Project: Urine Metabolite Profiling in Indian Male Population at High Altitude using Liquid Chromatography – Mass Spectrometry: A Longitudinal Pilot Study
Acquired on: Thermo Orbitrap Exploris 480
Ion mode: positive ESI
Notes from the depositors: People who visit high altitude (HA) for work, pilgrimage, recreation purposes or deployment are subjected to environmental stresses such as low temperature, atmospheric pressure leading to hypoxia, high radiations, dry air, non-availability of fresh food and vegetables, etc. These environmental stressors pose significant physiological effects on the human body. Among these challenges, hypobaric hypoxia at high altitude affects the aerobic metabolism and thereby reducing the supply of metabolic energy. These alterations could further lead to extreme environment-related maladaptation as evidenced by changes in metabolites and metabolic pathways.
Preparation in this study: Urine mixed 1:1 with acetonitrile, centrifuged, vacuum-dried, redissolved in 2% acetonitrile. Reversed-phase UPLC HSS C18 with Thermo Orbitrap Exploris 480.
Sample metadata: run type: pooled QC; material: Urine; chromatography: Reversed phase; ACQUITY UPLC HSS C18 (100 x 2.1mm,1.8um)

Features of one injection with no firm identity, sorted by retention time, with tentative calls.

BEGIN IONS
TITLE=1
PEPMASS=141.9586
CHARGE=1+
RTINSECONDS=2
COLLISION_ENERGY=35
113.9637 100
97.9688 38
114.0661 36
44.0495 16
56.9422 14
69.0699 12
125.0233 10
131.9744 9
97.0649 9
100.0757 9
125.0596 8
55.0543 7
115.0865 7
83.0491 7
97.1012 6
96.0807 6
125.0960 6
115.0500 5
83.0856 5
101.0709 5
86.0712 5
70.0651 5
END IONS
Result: Likely inorganic or metal-containing ion. A better scan would help confirm this.

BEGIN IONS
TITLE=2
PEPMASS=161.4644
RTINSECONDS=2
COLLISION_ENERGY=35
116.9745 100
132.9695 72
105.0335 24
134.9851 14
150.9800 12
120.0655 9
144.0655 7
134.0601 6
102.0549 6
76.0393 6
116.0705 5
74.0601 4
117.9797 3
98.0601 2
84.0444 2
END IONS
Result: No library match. No confident formula.

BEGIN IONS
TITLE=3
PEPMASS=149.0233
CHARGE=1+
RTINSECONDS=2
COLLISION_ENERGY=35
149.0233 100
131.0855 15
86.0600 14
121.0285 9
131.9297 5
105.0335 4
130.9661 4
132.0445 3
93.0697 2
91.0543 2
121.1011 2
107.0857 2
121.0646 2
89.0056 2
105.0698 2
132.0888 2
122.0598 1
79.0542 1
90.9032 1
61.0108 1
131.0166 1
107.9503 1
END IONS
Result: Tentative composition C8H5O3+. The call may need more than this one scan.
